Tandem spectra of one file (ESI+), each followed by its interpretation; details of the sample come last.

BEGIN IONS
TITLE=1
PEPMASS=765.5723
247.1649 57 C16H23O2+
337.2451 121 C24H33O+
355.2593 302 C24H35O2+
357.2765 999 C24H37O2+
358.2809 139
373.2773 319
374.2776 112
375.2860 75 C24H39O3+
376.2820 69
449.2445 54 C25H37O7+
END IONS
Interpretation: Tentatively CC(CCC(=O)OC1CCC2(C)C(C1)CC(O)C1C2CCC2(C)C(C(C)CCC(=O)O)CCC12)C1CCC2C3C(=O)CC4CC(O)CCC4(C)C3CCC12C or a related isomer (C48H76O7, [M+H]+). Class: Steroids and steroid derivatives. tR 5.9 min.
Possible structures (probability): CC(CCC(=O)OC1CCC2(C)C(C1)CC(O)C1C2CCC2(C)C(C(C)CCC(=O)O)CCC12)C1CCC2C3C(=O)CC4CC(O)CCC4(C)C3CCC12C as [M+H]+ 27% | CC(CCC(=O)O)C1CCC2C3C(O)CC4CC(OC(=O)CCC(C)C5CCC6C7C(O)CC8CC(O)CCC8(C)C7CC(O)C56C)CCC4(C)C3CCC12C as [M+H-H2O]+ 9% | CC(CCC(=O)OC1CCC2(C)C(CCC3C2CC(O)C2(C)C(C(C)CCC(=O)O)CCC32)C1)C1CCC2C3CCC4CC(O)CCC4(C)C3CC(=O)C12C as [M+H]+ 5% | other 59%

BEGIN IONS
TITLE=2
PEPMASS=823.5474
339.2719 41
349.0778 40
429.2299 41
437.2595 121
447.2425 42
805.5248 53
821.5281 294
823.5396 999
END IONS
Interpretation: Tentative composition C48H80KO8+. This ion alone may not settle the call. tR 5.9 min.

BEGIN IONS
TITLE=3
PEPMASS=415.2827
95.0833 120
109.1004 131 C8H13+
119.0845 123 C9H11+
121.0990 185
133.0993 121 C10H13+
135.1143 106
147.1133 132
149.1297 116
161.1291 138
175.1439 106
215.1763 91
247.1683 197 C16H23O2+
357.2764 367
358.2787 148
395.2224 257
396.2269 110
413.2360 484
415.2784 999 C24H40NaO4+ precursor
END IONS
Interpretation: Ion formula C24H40NaO4+; adduct and structure open. Class: Steroids and steroid derivatives. tR 6.3 min.

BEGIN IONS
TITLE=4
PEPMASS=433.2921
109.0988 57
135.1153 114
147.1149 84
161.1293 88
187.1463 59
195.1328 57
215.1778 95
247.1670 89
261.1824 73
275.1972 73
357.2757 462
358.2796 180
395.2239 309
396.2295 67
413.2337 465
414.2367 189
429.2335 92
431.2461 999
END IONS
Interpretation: Ion formula C24H42NaO5+; adduct and structure open. This ion alone may not settle the call. Some main peaks are unassigned, so the spectrum may be mixed. tR 6.3 min.

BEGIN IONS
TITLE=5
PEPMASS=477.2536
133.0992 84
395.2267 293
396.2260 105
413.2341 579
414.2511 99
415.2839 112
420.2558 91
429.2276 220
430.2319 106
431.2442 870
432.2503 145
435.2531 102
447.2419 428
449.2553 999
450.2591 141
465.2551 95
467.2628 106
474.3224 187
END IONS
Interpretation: Precursor loses CO to 449.2553, CH2O2 to 431.2442, CH2O2 + H2O to 413.2341. tR 6.3 min.

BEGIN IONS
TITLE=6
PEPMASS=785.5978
243.2092 20
337.2509 24
339.2668 78 C24H35O+
355.2616 125 C24H35O2+
356.2643 22
357.2771 999 C24H37O2+
358.2808 269
359.2834 36
373.2718 83 C24H37O3+
374.2744 27
375.2848 51 C24H39O3+
END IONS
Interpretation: Tentative composition C48H81O8+. This scan alone may not settle the call. tR 6.3 min.

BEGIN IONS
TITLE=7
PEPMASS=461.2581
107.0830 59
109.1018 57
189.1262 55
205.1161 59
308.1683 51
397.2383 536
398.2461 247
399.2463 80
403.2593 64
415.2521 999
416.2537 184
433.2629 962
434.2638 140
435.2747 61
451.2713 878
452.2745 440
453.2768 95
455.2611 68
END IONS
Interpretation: Precursor loses CH2O2 + H2O to 397.2383. By mass alone: 109.1018 C8H13+. tR 7.3 min.

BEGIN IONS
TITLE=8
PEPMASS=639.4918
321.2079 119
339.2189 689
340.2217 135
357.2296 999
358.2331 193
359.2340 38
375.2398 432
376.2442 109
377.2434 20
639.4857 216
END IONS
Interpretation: Tentative composition C36H67N2O7+. The call may need more than this one scan. tR 7.5 min.

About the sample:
Organism: Homo sapiens
Mass spectrometer: maXis
This injection: material: feces; clinical group: Crohn's disease
Data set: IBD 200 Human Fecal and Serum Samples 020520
Keywords: human, fecal, IBD
Repository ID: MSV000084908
